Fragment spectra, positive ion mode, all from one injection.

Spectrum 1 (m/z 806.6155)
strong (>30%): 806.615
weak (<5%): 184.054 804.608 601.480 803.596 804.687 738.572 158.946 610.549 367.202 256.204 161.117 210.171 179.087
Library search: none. No formula scored well. Small ions: 161.117 C8H17O3+. Retention time: 10.5 min.

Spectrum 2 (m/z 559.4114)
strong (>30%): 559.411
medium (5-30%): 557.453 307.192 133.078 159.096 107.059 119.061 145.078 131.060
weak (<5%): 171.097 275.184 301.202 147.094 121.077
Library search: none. No formula scored well. Small ions: 131.060 C8H7N2+, 119.061 C7H7N2+. Retention time: 10.1 min.

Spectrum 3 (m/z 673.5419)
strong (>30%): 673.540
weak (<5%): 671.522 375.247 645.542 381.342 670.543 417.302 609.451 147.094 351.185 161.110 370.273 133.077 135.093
Ion formula probably C42H73O6+. A better scan would help confirm this. Retention time: 10.5 min.

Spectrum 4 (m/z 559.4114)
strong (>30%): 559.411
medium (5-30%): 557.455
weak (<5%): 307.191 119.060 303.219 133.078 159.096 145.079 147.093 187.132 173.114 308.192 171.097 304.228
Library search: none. No formula scored well. Small ions: 119.060 C7H7N2+. Retention time: 10.4 min.

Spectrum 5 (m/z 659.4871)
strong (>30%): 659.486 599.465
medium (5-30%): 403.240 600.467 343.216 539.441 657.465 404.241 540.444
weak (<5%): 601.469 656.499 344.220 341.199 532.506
Ion formula probably C38H68NaO7+. Retention time: 9.9 min.

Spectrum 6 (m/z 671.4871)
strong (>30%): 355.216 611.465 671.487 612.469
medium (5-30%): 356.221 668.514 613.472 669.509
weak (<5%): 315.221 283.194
Ion formula probably C39H68NaO7+. Retention time: 10.0 min.

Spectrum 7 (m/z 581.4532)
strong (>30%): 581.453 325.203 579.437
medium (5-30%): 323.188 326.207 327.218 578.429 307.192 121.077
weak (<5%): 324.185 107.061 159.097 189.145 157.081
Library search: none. No formula scored well. Small ions: 121.077 C7H9N2+, 107.061 C6H7N2+. Retention time: 10.2 min.

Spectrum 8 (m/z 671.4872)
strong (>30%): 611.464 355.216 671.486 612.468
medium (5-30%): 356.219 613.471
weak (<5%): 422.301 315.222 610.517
Tentatively Uvaricin, CCCCCCCCCCC(OC(C)=O)C1CCC(C2CCC(C(O)CCCCCCCCCCCCC3=CC(C)OC3=O)O2)O1 or a related isomer (C39H68O7, [M+Na]+). Retention time: 10.0 min.

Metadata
Species: Sarcophyton glaucum
MS platform: maXis
Strain: S. glaucum clade F
Extract: dichloromethane-methanol (1:1)
Latitude and longitude as deposited: 7.70 N, 134.56 E
Method: C18 reverse phase, ESI positive, maXis
Material: soft coral crude extract
Data set: Sarcophyton coral samples from Palau
